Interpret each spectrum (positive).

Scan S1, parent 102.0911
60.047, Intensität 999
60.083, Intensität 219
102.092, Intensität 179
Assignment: Best ion formula, uncertain: C5H12NO+. Much of the strong signal is not assigned to this ion. Retention 1.8 min.

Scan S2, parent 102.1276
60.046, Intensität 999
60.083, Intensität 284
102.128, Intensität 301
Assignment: Best ion formula, uncertain: C6H16N+. Much of the strong signal is not assigned to this ion. Retention 2.3 min.

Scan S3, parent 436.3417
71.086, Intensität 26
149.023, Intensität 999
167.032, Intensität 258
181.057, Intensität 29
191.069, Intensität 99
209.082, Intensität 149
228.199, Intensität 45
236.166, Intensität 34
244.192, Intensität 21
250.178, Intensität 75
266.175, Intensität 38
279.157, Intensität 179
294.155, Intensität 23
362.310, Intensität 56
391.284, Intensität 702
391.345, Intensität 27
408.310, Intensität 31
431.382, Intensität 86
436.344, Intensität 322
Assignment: Neutral losses: C2H7N to 391.284. Fragments: 391.284 C24H39O4+, 191.069 C11H11O3+, 149.023 C8H5O3+. Best ion formula, uncertain: C26H46NO4+. Class: Benzene and substituted derivatives. Retention 3.4 min.

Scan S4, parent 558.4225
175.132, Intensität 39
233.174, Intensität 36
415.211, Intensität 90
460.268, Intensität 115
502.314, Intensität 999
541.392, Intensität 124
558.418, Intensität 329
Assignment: Best ion formula, uncertain: C27H60NO10+. Much of the strong signal is not assigned to this ion. Retention 0.6 min.

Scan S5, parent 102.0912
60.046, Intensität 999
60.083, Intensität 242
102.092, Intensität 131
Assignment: Best ion formula, uncertain: C5H12NO+. Much of the strong signal is not assigned to this ion. Retention 2.7 min.

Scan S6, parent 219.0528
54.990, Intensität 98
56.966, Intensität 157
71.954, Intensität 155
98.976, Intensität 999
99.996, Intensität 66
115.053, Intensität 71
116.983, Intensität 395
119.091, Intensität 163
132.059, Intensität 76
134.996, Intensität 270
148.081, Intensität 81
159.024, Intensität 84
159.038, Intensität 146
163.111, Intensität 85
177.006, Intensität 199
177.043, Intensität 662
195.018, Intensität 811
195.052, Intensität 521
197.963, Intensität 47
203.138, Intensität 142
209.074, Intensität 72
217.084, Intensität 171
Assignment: Neutral losses: C2H2O to 177.043, C3H6 to 177.006. Retention 1.3 min.

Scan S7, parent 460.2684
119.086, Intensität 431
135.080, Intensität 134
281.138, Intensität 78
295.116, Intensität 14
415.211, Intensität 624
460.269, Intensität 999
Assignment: Neutral losses: C2H7N to 415.211. Best ion formula, uncertain: C26H38NO6+. Retention 0.6 min.

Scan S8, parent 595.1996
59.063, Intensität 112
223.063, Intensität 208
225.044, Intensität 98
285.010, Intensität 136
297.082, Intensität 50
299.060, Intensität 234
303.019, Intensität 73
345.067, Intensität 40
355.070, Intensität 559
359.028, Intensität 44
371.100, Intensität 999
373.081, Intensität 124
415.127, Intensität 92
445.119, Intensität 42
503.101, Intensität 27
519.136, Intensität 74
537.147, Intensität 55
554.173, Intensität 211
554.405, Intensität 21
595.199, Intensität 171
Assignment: Reads as siloxane background ion. Retention 3.0 min.

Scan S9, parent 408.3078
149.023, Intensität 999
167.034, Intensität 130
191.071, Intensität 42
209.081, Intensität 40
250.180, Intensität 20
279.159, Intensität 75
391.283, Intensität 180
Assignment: Neutral losses: NH3 to 391.283. C24H42NO4+; most likely C24H38O4 as [M+NH4]+. No structure assigned. Class: Benzene and substituted derivatives. Retention 3.4 min.
Chance of each structure for C24H38O4 [M+NH4]+: Bis(2-ethylhexyl) terephthalate, CCCCC(CC)COC(=O)c1ccc(C(=O)OCC(CC)CCCC)cc1 30% | bis(2-ethylhexyl) benzene-1,3-dicarboxylate, CCCCC(CC)COC(=O)c1cccc(C(=O)OCC(CC)CCCC)c1 9% | dioctyl benzene-1,4-dicarboxylate, CCCCCCCCOC(=O)c1ccc(C(=O)OCCCCCCCC)cc1 6% | bis(6-methylheptyl) benzene-1,3-dicarboxylate, CC(C)CCCCCOC(=O)c1cccc(C(=O)OCCCCCC(C)C)c1 4% | dioctyl benzene-1,3-dicarboxylate, CCCCCCCCOC(=O)c1cccc(C(=O)OCCCCCCCC)c1 4% | other 47%

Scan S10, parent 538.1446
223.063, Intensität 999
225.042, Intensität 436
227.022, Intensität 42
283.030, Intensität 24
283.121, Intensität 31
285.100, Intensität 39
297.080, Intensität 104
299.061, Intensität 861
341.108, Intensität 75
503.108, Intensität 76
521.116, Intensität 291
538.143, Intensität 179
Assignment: Reads as siloxane background ion. Retention 4.4 min.

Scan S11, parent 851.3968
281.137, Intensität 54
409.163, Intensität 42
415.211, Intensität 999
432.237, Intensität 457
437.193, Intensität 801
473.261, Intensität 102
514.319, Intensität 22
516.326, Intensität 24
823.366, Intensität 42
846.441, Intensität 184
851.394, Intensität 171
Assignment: Best ion formula, uncertain: C48H60NaO12+. This scan alone may not settle the call. Retention 0.7 min.

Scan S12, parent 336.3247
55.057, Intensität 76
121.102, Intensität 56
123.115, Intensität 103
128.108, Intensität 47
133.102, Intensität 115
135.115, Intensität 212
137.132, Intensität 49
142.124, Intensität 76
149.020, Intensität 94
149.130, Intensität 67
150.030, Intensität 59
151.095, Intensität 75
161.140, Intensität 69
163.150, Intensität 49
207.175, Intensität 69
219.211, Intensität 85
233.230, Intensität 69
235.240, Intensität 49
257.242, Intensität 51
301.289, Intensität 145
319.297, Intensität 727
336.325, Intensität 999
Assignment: Neutral losses: H2O + NH3 to 301.289. By mass alone: 137.132 C10H17+. Retention 2.0 min.

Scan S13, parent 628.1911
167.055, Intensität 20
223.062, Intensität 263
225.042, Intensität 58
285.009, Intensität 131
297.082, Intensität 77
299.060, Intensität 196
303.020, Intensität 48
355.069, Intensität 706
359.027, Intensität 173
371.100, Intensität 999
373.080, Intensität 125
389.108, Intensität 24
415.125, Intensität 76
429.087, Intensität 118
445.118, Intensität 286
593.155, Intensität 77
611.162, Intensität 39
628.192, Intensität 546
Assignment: Reads as siloxane background ion. Retention 4.1 min.

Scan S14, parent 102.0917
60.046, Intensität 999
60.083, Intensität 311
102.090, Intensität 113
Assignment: Best ion formula, uncertain: C5H12NO+. Much of the strong signal is not assigned to this ion. Retention 1.1 min.

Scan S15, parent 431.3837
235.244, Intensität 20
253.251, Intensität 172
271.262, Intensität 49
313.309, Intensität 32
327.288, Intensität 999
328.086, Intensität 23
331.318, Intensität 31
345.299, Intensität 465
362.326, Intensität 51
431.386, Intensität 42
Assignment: Formula candidates: C24H51N2O4+ (63% of fragment height). Retention 3.1 min.

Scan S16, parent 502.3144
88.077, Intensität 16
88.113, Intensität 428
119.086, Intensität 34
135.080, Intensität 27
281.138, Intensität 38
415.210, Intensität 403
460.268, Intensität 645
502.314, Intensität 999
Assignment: Neutral losses: C3H6 to 460.268. By mass alone: 119.086 C9H11+. Retention 0.6 min.

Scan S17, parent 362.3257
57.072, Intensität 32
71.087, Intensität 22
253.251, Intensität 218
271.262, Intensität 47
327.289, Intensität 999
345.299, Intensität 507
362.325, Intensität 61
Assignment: Neutral losses: NH3 to 345.299, H2O + NH3 to 327.289. Probably MG 17:0, C20H40O4, as [M+NH4]+. Retention 3.3 min.

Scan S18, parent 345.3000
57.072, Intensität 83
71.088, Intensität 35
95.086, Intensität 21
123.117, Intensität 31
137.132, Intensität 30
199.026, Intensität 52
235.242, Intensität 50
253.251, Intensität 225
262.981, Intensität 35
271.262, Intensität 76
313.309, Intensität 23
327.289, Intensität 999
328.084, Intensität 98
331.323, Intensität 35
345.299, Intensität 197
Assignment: Neutral losses: H2O to 327.289. A weak lead: MG 17:0, C20H40O4, [M+H]+. Retention 3.3 min.

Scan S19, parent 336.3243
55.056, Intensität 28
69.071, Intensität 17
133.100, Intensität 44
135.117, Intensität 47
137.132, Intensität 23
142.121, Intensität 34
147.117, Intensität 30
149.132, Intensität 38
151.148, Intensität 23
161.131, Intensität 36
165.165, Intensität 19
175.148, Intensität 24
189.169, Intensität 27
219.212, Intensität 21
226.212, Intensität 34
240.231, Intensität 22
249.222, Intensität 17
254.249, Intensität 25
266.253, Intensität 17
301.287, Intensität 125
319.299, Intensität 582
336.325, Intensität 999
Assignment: Neutral losses: NH3 to 319.299, H2O + NH3 to 301.287. Best ion formula, uncertain: C22H42NO+. This scan alone may not settle the call. Retention 3.9 min.

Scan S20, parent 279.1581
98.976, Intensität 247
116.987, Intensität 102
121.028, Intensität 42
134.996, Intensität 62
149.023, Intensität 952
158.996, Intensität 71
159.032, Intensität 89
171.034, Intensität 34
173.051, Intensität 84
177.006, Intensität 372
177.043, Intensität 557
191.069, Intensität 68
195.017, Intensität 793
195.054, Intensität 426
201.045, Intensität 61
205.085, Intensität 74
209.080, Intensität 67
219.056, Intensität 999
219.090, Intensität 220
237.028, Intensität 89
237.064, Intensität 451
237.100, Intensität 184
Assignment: Composition C16H23O4+; not identified further. Much of the strong signal is not assigned to this ion. Retention 3.4 min.

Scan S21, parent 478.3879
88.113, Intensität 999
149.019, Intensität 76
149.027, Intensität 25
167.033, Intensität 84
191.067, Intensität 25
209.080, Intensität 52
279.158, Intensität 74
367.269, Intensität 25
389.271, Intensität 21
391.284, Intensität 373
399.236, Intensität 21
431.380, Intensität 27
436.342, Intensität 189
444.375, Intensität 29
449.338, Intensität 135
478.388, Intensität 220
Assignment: Neutral losses: C3H6 to 436.342. Peaks explained: 436.342 C26H46NO4+, 391.284 C24H39O4+, 88.113 C5H14N+. Best ion formula, uncertain: C29H52NO4+. Retention 3.4 min.

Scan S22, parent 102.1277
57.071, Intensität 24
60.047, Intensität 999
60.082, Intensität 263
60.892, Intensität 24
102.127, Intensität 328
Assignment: Best ion formula, uncertain: C6H16N+. Much of the strong signal is not assigned to this ion. Retention 0.8 min.

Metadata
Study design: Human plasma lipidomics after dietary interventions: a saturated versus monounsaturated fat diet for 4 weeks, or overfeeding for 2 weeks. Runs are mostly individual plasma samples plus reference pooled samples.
This injection: run type: pooled QC
Project: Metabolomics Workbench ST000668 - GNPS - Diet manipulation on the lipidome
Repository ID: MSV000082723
